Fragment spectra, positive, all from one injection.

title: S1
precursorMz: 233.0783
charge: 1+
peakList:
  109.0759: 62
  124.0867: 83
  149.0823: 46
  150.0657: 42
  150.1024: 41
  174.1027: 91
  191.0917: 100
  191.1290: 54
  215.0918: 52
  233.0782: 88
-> Not annotated. Eluted at 11.8 min.

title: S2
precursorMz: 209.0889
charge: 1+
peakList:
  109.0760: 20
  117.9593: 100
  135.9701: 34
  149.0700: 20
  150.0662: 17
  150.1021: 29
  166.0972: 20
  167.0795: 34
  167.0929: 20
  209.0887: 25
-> Losses from the precursor: C2H2O to 167.0795. Eluted at 11.8 min.

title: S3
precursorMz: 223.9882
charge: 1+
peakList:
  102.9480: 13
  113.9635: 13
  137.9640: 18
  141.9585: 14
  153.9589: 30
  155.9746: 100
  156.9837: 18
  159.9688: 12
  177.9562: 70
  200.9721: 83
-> Reads as inorganic or metal-containing ion. Eluted at 11.8 min.

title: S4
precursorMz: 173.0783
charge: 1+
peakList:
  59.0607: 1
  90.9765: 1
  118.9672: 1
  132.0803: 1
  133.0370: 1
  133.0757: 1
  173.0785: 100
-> Tentative composition C6H14NaO4+. This scan alone may not settle the call. Eluted at 11.8 min.

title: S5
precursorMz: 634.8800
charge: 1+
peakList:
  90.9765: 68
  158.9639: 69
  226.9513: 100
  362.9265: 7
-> Reads as inorganic or metal-containing ion. Eluted at 11.8 min.

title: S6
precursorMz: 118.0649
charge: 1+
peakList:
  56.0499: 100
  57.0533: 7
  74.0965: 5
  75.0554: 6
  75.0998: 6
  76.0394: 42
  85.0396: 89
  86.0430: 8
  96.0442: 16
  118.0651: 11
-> Tentative composition C8H8N+. Eluted at 11.8 min.

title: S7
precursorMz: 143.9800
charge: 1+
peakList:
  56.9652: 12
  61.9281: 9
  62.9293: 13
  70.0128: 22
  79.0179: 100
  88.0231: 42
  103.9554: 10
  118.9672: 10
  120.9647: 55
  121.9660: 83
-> Reads as inorganic or metal-containing ion. Eluted at 11.9 min.

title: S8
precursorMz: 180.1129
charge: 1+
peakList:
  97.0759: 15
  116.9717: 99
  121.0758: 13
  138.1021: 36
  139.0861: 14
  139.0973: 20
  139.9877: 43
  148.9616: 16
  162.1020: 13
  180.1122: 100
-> Likely formula C9H13N3O ([M+H]+, ion C9H14N3O+). Eluted at 11.8 min.

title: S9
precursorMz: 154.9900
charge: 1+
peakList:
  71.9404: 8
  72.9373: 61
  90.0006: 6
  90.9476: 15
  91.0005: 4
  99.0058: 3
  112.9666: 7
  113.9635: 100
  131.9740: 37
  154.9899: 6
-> Reads as inorganic or metal-containing ion. Eluted at 11.9 min.

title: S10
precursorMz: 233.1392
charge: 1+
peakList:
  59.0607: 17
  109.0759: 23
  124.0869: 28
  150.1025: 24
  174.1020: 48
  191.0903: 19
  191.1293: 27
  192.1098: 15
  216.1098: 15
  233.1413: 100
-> Losses from the precursor: C2H2O to 191.1293. Candidate ion formulas, none certain: C12H17N4O+ (score 0.87, explains 72%). Top candidate: [M+H]+ of C12H16N4O. Assuming C12H17N4O+: assigned ions: 191.1293 C10H15N4+, 174.1020 C10H12N3+, 150.1025 C8H12N3+, 124.0869 C6H10N3+, 109.0759 C6H9N2+, 59.0607 C2H7N2+. Eluted at 11.8 min.

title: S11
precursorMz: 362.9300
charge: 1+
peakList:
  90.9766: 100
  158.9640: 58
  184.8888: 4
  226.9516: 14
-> Reads as salt cluster ion (C2H9O10SNa6+). Eluted at 11.8 min.

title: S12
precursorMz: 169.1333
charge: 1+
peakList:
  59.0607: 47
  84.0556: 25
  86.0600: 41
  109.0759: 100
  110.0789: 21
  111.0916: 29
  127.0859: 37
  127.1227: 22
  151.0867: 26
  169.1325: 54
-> Likely formula C9H16N2O ([M+H]+, ion C9H17N2O+). Eluted at 11.8 min.
Peaks:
59.0607 C2H7N2+
86.0600 C4H8NO+
109.0759 C6H9N2+
111.0916 C6H11N2+
127.0859 C6H11N2O+
127.1227 C7H15N2+
169.1325 C9H17N2O+ (precursor)

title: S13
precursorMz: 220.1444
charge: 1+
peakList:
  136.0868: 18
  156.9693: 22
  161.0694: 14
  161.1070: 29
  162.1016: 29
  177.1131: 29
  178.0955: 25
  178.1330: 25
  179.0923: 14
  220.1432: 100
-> Composition C12H18N3O+; not identified further. This scan alone may not settle the call. Eluted at 11.8 min.
Peaks:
136.0868 C7H10N3+
161.1070 C10H13N2+
162.1016 C9H12N3+
178.1330 C10H16N3+
220.1432 C12H18N3O+ (precursor)

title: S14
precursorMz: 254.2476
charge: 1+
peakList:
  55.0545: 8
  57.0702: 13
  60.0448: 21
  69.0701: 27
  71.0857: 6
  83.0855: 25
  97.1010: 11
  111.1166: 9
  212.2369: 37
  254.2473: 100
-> Likely formula C16H31NO ([M+H]+, ion C16H32NO+). Eluted at 11.8 min.
Peaks:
55.0545 C4H7+
57.0702 C4H9+
60.0448 C2H6NO+
69.0701 C5H9+
71.0857 C5H11+
83.0855 C6H11+
97.1010 C7H13+
111.1166 C8H15+
212.2369 C14H30N+
254.2473 C16H32NO+ (precursor)

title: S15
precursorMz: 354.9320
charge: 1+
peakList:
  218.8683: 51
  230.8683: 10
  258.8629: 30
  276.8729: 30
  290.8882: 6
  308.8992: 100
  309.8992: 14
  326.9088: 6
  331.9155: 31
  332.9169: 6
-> Reads as inorganic or metal-containing ion. Eluted at 11.9 min.

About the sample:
Source given for the study: food fermentation metagenome
Mass spectrometer: Q Exactive
Preparation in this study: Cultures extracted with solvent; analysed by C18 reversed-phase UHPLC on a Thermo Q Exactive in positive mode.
Method: C18 RP-UHPLC positive, Q Exactive
Dataset: cheese cultures - Jan 2018
Tags: cheese, bacteria, fungi, untargeted
Accession: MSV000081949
